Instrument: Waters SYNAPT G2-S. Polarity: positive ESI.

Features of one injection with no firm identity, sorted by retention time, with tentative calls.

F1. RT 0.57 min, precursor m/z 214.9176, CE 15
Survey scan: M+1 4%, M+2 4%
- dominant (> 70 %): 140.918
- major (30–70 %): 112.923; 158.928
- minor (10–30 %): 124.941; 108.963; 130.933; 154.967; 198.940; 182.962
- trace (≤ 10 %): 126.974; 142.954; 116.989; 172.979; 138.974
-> Reads as inorganic or metal-containing ion.

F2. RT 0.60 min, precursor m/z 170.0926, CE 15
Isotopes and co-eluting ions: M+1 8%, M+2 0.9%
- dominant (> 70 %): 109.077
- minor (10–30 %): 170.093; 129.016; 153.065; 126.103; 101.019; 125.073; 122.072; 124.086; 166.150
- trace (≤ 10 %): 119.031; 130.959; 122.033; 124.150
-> Likely formula C7H11N3O2 ([M+H]+, ion C7H12N3O2+).
Fragment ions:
109.077 C6H9N2+ (CH3NO2 lost)
122.072 C6H8N3+ (CH4O2 lost)
124.086 C6H10N3+ (CH2O2 lost)
126.103 C6H12N3+ (CO2 lost)
153.065 C7H9N2O2+ (NH3 lost)
170.093 C7H12N3O2+ (precursor)
Ranked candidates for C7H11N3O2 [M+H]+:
Ipronidazole, CC(C)c1ncc([N+](=O)[O-])n1C (25%)
1-Methyl-L-histidine, Cn1cnc(CC(N)C(=O)O)c1 (11%)
3-methylhistidine, Cn1cncc1CC(N)C(=O)O (8%)
none of these (56%)

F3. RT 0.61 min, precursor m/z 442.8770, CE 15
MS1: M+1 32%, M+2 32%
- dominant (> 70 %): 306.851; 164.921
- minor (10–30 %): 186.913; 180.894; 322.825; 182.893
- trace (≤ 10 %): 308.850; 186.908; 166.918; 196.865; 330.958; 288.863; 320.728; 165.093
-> Reads as inorganic or metal-containing ion.

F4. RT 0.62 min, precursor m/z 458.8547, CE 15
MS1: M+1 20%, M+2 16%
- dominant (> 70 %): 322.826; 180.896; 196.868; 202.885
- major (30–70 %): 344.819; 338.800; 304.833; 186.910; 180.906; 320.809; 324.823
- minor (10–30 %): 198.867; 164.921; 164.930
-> Reads as inorganic or metal-containing ion.

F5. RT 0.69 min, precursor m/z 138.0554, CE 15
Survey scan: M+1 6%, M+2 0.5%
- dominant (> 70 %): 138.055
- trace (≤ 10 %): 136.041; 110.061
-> Composition C7H8NO2+; not identified further. This scan alone may not settle the call.

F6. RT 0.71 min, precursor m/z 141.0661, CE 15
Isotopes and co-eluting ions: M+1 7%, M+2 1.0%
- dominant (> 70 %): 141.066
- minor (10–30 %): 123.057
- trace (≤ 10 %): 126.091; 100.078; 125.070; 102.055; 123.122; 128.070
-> Composition C6H9N2O2+; not identified further. This scan alone may not settle the call.

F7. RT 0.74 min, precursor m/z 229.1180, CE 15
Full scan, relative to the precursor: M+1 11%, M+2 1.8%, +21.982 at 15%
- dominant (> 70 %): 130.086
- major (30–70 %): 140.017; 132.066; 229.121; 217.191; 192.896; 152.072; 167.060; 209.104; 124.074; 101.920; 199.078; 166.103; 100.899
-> Ion formula probably C10H17N2O4+. This scan alone may not settle the call. Some main peaks are unassigned, so the spectrum may be mixed.

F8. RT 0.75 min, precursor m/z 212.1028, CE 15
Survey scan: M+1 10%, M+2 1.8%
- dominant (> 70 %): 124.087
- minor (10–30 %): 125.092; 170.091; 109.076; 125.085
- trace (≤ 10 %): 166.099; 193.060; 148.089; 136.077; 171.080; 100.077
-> Likely formula C9H13N3O3 ([M+H]+, ion C9H14N3O3+). This scan alone may not settle the call.
Fragment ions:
109.076 C6H9N2+
124.087 C6H10N3+ (C3H4O3 lost)
166.099 C8H12N3O+ (CH2O2 lost)
170.091 C7H12N3O2+ (C2H2O lost)

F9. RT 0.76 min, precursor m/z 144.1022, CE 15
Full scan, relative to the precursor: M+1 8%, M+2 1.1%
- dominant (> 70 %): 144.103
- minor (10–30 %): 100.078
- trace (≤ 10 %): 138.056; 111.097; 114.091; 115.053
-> Ion formula probably C7H14NO2+.

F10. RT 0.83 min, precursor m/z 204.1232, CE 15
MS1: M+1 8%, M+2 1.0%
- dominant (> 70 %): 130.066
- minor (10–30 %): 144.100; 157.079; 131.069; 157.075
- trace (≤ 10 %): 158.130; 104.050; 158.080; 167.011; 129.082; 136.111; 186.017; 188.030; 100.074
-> Ion formula probably C9H18NO4+. This scan alone may not settle the call.

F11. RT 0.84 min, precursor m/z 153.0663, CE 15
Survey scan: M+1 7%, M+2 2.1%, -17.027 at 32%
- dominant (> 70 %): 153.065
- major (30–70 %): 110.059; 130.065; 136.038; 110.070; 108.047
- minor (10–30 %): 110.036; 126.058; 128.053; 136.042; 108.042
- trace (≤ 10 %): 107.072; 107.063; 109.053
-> Likely formula C7H8N2O2 ([M+H]+, ion C7H9N2O2+).

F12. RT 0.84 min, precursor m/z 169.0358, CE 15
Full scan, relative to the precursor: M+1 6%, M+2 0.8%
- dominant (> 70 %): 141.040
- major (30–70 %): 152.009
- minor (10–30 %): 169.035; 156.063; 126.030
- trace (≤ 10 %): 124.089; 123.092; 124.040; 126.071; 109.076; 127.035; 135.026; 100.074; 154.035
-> [M+H]+ of C5H4N4O3; best candidate, uncertain: Uric acid, O=c1[nH]c(=O)c2[nH]c(O)nc2[nH]1.
Fragment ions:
126.030 C4H4N3O2+ (HNCO lost)
141.040 C4H5N4O2+ (CO lost)
169.035 C5H5N4O3+ (precursor)
Ranked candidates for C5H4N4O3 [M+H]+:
Uric acid, O=c1[nH]c(=O)c2[nH]c(O)nc2[nH]1 (61%)
none of these (39%)

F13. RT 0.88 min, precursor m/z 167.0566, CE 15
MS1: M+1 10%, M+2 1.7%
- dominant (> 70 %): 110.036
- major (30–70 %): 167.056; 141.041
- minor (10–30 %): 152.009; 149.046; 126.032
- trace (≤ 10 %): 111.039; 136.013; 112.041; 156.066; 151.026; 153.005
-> [M+H]+ of C6H6N4O2; best candidate, uncertain: 1-Methylxanthine, Cn1c(=O)[nH]c2nc[nH]c2c1=O.
Fragment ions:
110.036 C4H4N3O+ (C2H3NO lost)
141.041 C4H5N4O2+ (C2H2 lost)
149.046 C6H5N4O+ (H2O lost)
151.026 C5H3N4O2+ (CH4 lost)
167.056 C6H7N4O2+ (precursor)
Ranked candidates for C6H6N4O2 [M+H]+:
1-Methylxanthine, Cn1c(=O)[nH]c2nc[nH]c2c1=O (63%)
3-imino-5-methylpyrrolo[3,4-c]pyrazole-4,6-diol, Cn1c(O)c2c(c1O)C(=N)N=N2 (5%)
none of these (32%)

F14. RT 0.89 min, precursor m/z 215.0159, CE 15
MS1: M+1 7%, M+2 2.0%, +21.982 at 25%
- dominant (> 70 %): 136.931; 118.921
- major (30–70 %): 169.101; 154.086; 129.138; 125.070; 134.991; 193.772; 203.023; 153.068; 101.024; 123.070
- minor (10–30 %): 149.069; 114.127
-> Unknown.

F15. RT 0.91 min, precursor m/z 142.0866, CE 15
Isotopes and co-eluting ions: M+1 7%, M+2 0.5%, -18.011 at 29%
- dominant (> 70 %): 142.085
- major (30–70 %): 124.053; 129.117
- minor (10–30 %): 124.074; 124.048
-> Composition C7H12NO2+; not identified further.

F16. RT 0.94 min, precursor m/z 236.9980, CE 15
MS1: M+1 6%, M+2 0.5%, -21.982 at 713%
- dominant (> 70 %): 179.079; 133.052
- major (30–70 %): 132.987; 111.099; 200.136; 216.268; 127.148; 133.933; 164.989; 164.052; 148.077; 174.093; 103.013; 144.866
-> Unassigned.

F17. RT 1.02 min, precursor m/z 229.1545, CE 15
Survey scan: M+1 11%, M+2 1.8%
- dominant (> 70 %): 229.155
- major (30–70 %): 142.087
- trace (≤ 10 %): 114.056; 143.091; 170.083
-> [M]+ of C11H21N2O3; best candidate, uncertain: Tmap, CC(C(=O)N1CCCC1C(=O)[O-])[N+](C)(C)C.
Fragment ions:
114.056 C5H8NO2+
142.087 C7H12NO2+ (C4H9NO lost)
229.155 C11H21N2O3+ (precursor)
Ranked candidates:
Tmap, CC(C(=O)N1CCCC1C(=O)[O-])[N+](C)(C)C as [M]+ (66%)
C[N+](C)(C)CCC(=O)N1CCCC1C(=O)O as [M]+ (in silico) (3%)
none of these (31%)

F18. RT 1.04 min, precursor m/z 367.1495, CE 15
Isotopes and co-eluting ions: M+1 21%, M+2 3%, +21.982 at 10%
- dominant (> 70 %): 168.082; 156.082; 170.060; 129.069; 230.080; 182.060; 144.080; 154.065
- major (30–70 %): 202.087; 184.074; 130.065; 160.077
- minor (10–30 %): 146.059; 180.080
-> By mass alone: 156.082 C11H10N+, 130.065 C9H8N+. Tentative formulas, best first: C17H23N2O7+, score 0.35.

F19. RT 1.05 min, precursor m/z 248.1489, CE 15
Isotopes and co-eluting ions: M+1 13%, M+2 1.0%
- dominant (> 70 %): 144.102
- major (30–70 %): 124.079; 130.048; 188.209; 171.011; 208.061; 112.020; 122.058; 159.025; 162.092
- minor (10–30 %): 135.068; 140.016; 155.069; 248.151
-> Ion formula probably C11H22NO5+. The call may need more than this one scan. Some main peaks are unassigned, so the spectrum may be mixed.

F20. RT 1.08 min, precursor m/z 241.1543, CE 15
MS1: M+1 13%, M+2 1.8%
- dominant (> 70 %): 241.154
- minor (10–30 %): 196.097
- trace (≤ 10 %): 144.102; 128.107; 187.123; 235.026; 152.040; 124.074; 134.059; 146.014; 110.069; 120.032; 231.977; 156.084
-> Ion formula probably C12H21N2O3+.
Fragment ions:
128.107 C7H14NO+
144.102 C7H14NO2+ (C5H7NO lost)
187.123 C12H15N2+ (3 H2O lost)
196.097 C10H14NO3+ (C2H7N lost)
241.154 C12H21N2O3+ (precursor)

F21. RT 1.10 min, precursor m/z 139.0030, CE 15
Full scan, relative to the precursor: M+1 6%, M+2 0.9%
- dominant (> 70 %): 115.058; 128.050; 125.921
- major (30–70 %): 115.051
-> Ion formula probably C6H3O4+. This ion alone may not settle the call. Some main peaks are unassigned, so the spectrum may be mixed.

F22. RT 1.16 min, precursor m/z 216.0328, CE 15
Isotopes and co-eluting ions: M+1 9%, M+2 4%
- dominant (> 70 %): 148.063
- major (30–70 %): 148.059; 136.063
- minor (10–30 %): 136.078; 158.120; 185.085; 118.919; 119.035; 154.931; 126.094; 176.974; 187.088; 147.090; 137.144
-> Ion formula probably C8H10NO4S+. May be an in-source fragment. Some main peaks are unassigned, so the spectrum may be mixed.

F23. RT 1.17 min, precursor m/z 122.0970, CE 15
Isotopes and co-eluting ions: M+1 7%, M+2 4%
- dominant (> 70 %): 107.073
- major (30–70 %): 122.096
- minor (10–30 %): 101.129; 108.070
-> [M+H]+ of C8H11N; best candidate, uncertain: N,N-Dimethylaniline, CN(C)c1ccccc1.
Ranked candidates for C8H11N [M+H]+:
N,N-Dimethylaniline, CN(C)c1ccccc1 (51%)
2,4,6-Trimethylpyridine, Cc1cc(C)nc(C)c1 (7%)
none of these (42%)

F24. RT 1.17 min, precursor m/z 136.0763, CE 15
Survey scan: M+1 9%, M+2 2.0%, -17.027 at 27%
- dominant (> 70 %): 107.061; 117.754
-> Ion formula probably C8H10NO+. This scan alone may not settle the call. Some main peaks are unassigned, so the spectrum may be mixed.

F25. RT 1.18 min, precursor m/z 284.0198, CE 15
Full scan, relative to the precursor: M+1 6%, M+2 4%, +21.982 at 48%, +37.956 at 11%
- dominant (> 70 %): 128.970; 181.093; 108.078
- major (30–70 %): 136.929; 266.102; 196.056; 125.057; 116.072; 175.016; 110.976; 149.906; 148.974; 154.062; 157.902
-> Ion formula probably C9H11NNaO6S+. This ion alone may not settle the call.

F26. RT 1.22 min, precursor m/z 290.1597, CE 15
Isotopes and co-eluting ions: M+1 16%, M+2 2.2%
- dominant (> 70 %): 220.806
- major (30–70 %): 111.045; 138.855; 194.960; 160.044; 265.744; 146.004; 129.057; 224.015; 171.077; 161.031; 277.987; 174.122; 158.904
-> By mass alone: 174.122 C7H16N3O2+.

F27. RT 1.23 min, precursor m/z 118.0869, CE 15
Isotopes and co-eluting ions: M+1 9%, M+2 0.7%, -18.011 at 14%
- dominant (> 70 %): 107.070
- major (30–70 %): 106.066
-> Ion formula probably C5H12NO2+. This scan alone may not settle the call. Some main peaks are unassigned, so the spectrum may be mixed.

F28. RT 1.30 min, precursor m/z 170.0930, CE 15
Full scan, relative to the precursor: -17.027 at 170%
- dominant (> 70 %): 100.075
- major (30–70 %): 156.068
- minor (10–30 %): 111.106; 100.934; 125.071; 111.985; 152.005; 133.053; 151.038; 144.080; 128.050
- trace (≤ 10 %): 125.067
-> Composition C7H12N3O2+; not identified further. This scan alone may not settle the call. Some main peaks are unassigned, so the spectrum may be mixed.

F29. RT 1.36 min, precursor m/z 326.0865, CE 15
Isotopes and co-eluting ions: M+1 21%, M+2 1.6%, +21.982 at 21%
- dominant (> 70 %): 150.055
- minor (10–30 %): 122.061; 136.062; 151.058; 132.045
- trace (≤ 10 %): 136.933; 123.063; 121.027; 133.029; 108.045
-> Likely formula C14H15NO8 ([M+H]+, ion C14H16NO8+).
Fragment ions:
121.027 C7H5O2+
122.061 C7H8NO+
132.045 C8H6NO+
133.029 C8H5O2+
150.055 C8H8NO2+
